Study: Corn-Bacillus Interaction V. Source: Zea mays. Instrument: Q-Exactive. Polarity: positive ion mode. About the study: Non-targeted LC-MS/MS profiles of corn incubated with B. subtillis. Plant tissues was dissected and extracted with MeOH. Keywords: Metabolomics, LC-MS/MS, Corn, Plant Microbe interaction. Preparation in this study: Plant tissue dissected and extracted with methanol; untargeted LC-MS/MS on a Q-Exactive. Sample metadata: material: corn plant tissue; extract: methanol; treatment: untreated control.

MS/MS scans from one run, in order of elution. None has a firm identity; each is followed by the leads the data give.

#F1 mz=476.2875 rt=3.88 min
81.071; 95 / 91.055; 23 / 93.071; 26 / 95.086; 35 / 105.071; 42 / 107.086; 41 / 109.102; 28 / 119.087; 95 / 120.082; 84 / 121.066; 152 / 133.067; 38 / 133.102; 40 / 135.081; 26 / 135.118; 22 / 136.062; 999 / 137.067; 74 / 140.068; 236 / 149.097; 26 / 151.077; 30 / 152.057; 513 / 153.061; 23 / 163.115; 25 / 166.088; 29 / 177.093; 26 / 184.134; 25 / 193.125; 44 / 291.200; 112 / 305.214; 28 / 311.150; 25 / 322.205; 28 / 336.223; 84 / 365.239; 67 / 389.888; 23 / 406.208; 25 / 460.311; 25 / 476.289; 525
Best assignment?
By mass alone: 120.082 C8H10N+, 81.071 C6H9+. No formula scored well. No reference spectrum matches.

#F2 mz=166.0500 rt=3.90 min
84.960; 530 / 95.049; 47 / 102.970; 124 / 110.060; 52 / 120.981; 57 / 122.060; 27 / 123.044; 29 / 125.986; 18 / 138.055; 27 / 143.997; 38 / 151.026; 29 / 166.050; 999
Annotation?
Reads as calcium adduct ion (CaC2H12N3O3+).

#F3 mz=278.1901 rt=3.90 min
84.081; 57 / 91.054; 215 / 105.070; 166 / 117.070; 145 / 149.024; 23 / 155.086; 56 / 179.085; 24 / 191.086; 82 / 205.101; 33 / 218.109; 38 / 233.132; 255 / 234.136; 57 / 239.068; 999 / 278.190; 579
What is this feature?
The ion is C20H24N+.

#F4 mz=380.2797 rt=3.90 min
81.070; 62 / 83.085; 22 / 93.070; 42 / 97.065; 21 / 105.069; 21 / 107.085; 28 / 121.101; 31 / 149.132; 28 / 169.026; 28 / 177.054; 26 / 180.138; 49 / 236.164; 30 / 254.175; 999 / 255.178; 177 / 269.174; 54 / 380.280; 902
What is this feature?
Tentative composition C22H38NO4+.
Assigned peaks: 81.070 C6H9+; 93.070 C7H9+; 180.138 C11H18NO+; 254.175 C14H24NO3+; 269.174 C15H25O4+; 380.280 precursor

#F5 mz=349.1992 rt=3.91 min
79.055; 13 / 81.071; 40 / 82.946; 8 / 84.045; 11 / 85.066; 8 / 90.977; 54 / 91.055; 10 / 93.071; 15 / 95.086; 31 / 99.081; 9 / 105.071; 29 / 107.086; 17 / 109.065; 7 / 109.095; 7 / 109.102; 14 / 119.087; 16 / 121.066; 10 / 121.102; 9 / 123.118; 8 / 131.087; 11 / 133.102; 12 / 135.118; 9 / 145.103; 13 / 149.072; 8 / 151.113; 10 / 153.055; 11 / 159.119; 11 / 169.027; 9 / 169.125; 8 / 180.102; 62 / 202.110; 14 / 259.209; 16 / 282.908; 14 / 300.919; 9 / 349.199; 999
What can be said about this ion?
Tentative composition C20H29O5+. This scan alone may not settle the call.
Assigned peaks: 79.055 C6H7+; 81.071 C6H9+; 85.066 C5H9O+; 91.055 C7H7+; 93.071 C7H9+; 95.086 C7H11+; 99.081 C6H11O+; 105.071 C8H9+; 107.086 C8H11+; 109.065 C7H9O+; 109.102 C8H13+; 119.087 C9H11+; 121.066 C8H9O+; 121.102 C9H13+; 123.118 C9H15+; 131.087 C10H11+; 133.102 C10H13+; 135.118 C10H15+; 153.055 C8H9O3+; 349.199 precursor

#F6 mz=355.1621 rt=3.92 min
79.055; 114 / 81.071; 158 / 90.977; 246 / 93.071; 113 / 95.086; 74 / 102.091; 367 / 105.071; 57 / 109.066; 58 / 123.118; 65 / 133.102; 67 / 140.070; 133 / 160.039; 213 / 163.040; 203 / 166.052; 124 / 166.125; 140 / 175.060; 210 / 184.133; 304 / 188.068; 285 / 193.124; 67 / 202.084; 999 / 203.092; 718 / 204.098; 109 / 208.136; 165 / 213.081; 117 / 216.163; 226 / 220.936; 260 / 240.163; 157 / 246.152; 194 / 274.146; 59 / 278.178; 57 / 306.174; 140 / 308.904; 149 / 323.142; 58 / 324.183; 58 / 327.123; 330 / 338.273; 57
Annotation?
By mass alone: 133.102 C10H13+, 123.118 C9H15+, 109.066 C7H9O+, 105.071 C8H9+, 95.086 C7H11+, 93.071 C7H9+, 81.071 C6H9+, 79.055 C6H7+. No formula scored well. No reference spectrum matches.

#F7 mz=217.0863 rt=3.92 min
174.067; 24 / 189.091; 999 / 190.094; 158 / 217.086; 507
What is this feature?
Tentative composition C13H13O3+.
Assigned peaks: 189.091 C12H13O2+; 217.086 precursor

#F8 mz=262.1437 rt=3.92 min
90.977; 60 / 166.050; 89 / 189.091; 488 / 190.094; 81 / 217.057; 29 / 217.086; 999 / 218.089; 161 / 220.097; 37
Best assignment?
Tentative composition C15H20NO3+.
Assigned peaks: 166.050 C8H8NO3+; 189.091 C12H13O2+; 217.086 C13H13O3+
